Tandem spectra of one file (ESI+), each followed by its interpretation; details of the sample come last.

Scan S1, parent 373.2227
79.0544 (4), 81.0703 (9, C6H9+), 83.0494 (8, C5H7O+), 83.0857 (4), 86.9970 (4), 93.0698 (8, C7H9+), 95.0856 (18, C7H11+), 97.0652 (4, C6H9O+), 99.0442 (4), 105.0700 (9, C8H9+), 107.0855 (15, C8H11+), 109.1013 (68, C8H13+), 111.0805 (8, C7H11O+), 119.0860 (31, C9H11+), 121.0640 (4), 121.1012 (13, C9H13+), 123.0445 (6, C7H7O2+), 123.0806 (13, C8H11O+), 123.1169 (10, C9H15+), 133.1015 (23, C10H13+), 135.1169 (100, C10H15+), 137.0962 (14, C9H13O+), 149.0966 (6, C10H13O+), 149.1325 (9, C11H17+), 151.1117 (14, C10H15O+), 151.1482 (9, C11H19+), 165.1647 (6, C12H21+), 175.1483 (50, C13H19+ (loss of C6H14O7)), 181.0498 (8, C9H9O4+ (loss of C10H24O3)), 193.1590 (50, C13H21O+ (loss of C6H12O6)), 211.1695 (41, C13H23O2+ (loss of C6H10O5))
Result: C19H33O7+; most likely C19H32O7 as [M+H]+. No structure assigned. Likely class: Fatty Acyls. Observed at 3.1 min.
Candidates for C19H32O7 [M+H]+, with the chance of each: CC1=CC(=O)CC(C)(C)C1CCC(C)OC1OC(CO)C(O)C(O)C1O: 12% | not listed: 88%

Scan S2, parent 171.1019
79.0546 (26, C6H7+ (loss of C3H8O3)), 81.0702 (22, C6H9+ (loss of C3H6O3)), 83.0493 (9, C5H7O+ (loss of C4H8O2)), 83.0857 (55, C6H11+ (loss of C3H4O3)), 85.0653 (6, C5H9O+ (loss of C4H6O2)), 89.0712 (8), 91.0542 (7, C7H7+ (loss of C2H8O3)), 93.0700 (13, C7H9+ (loss of C2H6O3)), 95.0490 (14, C6H7O+ (loss of C3H8O2)), 97.0650 (7, C6H9O+ (loss of C3H6O2)), 97.1013 (100, C7H13+ (loss of C2H2O3)), 99.0441 (5, C5H7O2+ (loss of C4H8O)), 107.0495 (6, C7H7O+ (loss of C2H8O2)), 107.0856 (38, C8H11+ (loss of CH2O2 + H2O)), 109.0651 (9, C7H9O+ (loss of C2H6O2)), 109.1011 (7, C8H13+ (loss of CH2O3)), 111.0441 (11, C6H7O2+ (loss of C3H8O)), 111.0803 (20, C7H11O+ (loss of C2H4O2)), 125.0598 (7, C7H9O2+ (loss of C2H6O)), 125.0880 (6), 125.0963 (43, C8H13O+ (loss of CH2O2)), 128.0621 (15), 129.0698 (7), 135.0804 (9, C9H11O+ (loss of 2 H2O)), 139.0388 (14), 141.0695 (5), 142.0789 (5), 143.0857 (51), 143.1069 (4), 153.0914 (15, C9H13O2+ (loss of H2O)), 156.0936 (60)
Result: C9H15O3+; most likely C9H14O3 as [M+H]+. No structure assigned. Observed at 3.1 min.

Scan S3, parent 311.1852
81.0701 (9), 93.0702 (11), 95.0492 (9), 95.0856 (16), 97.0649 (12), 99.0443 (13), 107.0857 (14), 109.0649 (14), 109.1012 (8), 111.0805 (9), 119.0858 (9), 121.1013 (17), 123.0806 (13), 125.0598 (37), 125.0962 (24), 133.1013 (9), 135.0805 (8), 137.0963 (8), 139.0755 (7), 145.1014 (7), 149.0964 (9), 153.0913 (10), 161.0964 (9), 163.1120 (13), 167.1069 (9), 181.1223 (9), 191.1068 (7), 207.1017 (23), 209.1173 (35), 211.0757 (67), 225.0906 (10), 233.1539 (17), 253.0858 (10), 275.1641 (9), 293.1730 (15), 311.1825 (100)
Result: Reads as calcium adduct ion (CaC11H31N2O5+). Observed at 3.2 min.

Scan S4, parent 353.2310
103.0373 (2), 335.1850 (1), 335.2195 (13, C18H32NaO4+ (loss of H2O)), 353.2306 (100, precursor)
Result: The ion is C18H34NaO5+. This scan alone may not settle the call. Observed at 3.2 min.

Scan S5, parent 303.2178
81.0701 (11, C6H9+), 93.0699 (10, C7H9+), 95.0495 (15, C6H7O+), 95.0857 (9, C7H11+), 97.0647 (11, C6H9O+), 99.0441 (10, C5H7O2+), 105.0699 (10, C8H9+ (loss of C8H22O5)), 107.0856 (12, C8H11+ (loss of C8H20O5)), 109.0649 (22, C7H9O+ (loss of C9H22O4)), 111.0807 (8, C7H11O+ (loss of C9H20O4)), 119.0856 (11, C9H11+ (loss of C7H20O5)), 121.0646 (9, C8H9O+ (loss of C8H22O4)), 121.1012 (8, C9H13+ (loss of C7H18O5)), 123.0443 (11, C7H7O2+ (loss of C9H24O3)), 123.0807 (9, C8H11O+ (loss of C8H20O4)), 127.1117 (9, C8H15O+ (loss of C8H16O4)), 133.1011 (8, C10H13+ (loss of C6H18O5)), 135.0806 (13, C9H11O+ (loss of C7H20O4)), 137.0600 (14, C8H9O2+ (loss of C8H22O3)), 145.1014 (9, C11H13+ (loss of C5H18O5)), 147.0439 (23), 149.0962 (9, C10H13O+ (loss of C6H18O4)), 151.0392 (13), 151.0757 (13, C9H11O2+ (loss of C7H20O3)), 159.1172 (9, C12H15+ (loss of C4H16O5)), 161.0962 (10, C11H13O+ (loss of C5H18O4)), 163.1120 (18, C11H15O+ (loss of C5H16O4)), 175.1119 (8), 181.0498 (100), 181.1223 (8), 187.1114 (9, C13H15O+ (loss of C3H16O4)), 219.0176 (9), 249.1842 (15), 257.1552 (8), 267.1953 (12, C16H27O3+ (loss of 2 H2O)), 285.1482 (13)
Result: C16H31O5+; most likely C16H30O5 as [M+H]+. No structure assigned. This scan alone may not settle the call. Observed at 3.3 min.

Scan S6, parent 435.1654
81.0337 (4, C5H5O+), 93.0699 (6, C7H9+), 95.0493 (7, C6H7O+), 95.0856 (5, C7H11+), 99.0438 (4, C5H7O2+), 107.0494 (13, C7H7O+), 107.0858 (5, C8H11+), 109.0652 (8, C7H9O+), 121.0645 (5, C8H9O+), 123.0442 (4, C7H7O2+), 125.0598 (4, C7H9O2+), 125.0962 (4, C8H13O+), 131.0855 (4, C10H11+), 135.0803 (4, C9H11O+), 145.0651 (4, C10H9O+), 145.1014 (5, C11H13+), 149.0963 (4, C10H13O+), 159.0804 (6, C11H11O+), 167.0706 (49, C9H11O3+), 171.0647 (5, C8H11O4+), 173.0600 (5, C11H9O2+), 181.0497 (100, C9H9O4+), 187.0755 (6, C12H11O2+), 189.0546 (6, C11H9O3+), 201.0542 (8, C12H9O3+), 205.0857 (4, C12H13O3+), 217.0858 (4, C13H13O3+), 218.0577 (6), 221.0820 (8, C12H13O4+), 233.0814 (58, C13H13O4+), 263.0927 (9, C14H15O5+ (loss of C8H12O4)), 377.1945 (9), 387.1438 (5, C21H23O7+ (loss of CH4O2)), 403.2309 (35), 417.1537 (16, C22H25O8+ (loss of H2O)), 417.2462 (32)
Result: Tentatively Ciwujiatone, COc1cc(C(=O)C2COC(c3cc(OC)c(O)c(OC)c3)C2CO)cc(OC)c1O or a related isomer (C22H26O9, [M+H]+). Likely class: Furanoid lignans. Observed at 3.3 min.
Candidates for C22H26O9 [M+H]+, with the chance of each: Ciwujiatone, COc1cc(C(=O)C2COC(c3cc(OC)c(O)c(OC)c3)C2CO)cc(OC)c1O: 42% | not listed: 58%

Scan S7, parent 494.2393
79.0546 (1), 81.0703 (4), 85.0285 (10, C4H5O2+), 87.0441 (1), 97.0282 (1), 99.0440 (1), 99.0805 (15, C6H11O+), 127.0389 (1), 195.0803 (2), 197.0598 (5, C13H9O2+), 199.0752 (11, C13H11O2+), 205.0645 (2), 209.0963 (2), 211.0755 (18, C14H11O2+), 213.0912 (8, C14H13O2+), 219.0806 (3), 223.0758 (31, C15H11O2+), 223.1104 (2), 225.0910 (8, C15H13O2+), 233.0965 (3), 233.1332 (2), 236.0827 (1), 237.0914 (39, C16H13O2+), 237.1286 (2), 238.0996 (2), 243.1169 (2), 246.1035 (1), 250.0992 (4), 251.1069 (22, C17H15O2+), 251.1440 (2), 261.0998 (1), 261.1278 (18, C19H17O+), 264.1161 (2), 279.1383 (100), 297.1489 (97, C19H21O3+ (loss of C6H15NO6)), 315.1606 (2)
Result: The ion is C25H36NO9+. Observed at 3.3 min.

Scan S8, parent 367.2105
95.0493 (1), 97.0650 (1), 99.0442 (3), 107.0856 (1), 109.0649 (2), 121.1011 (1), 123.0420 (2), 123.0806 (1), 125.0962 (2), 135.0806 (1), 153.0912 (1), 165.0909 (1), 167.0683 (4), 175.1115 (1), 183.1015 (1), 195.0994 (2), 207.1003 (2), 221.1173 (1), 233.1153 (5, C12H18NaO3+ (loss of C6H14O3)), 249.1465 (1), 251.1257 (96, C12H20NaO4+ (loss of C6H12O2)), 265.1417 (4, C13H22NaO4+ (loss of C5H10O2)), 279.1573 (2), 291.1574 (7, C15H24NaO4+ (loss of C3H8O2)), 293.1363 (11, C14H22NaO5+ (loss of C4H10O)), 309.1677 (21, C15H26NaO5+ (loss of C3H6O)), 331.1904 (2), 349.1996 (15, C18H30NaO5+ (loss of H2O)), 367.2099 (100, precursor)
Result: C18H32NaO6+; most likely C18H32O6 as [M+Na]+. No structure assigned. Observed at 3.4 min.

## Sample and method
Organism listed for the study: Homo sapiens
MS platform: Q Exactive
Setting: house
Material: surface swab
Extract: ethanol
Project: Homechem LCMS data
Keywords: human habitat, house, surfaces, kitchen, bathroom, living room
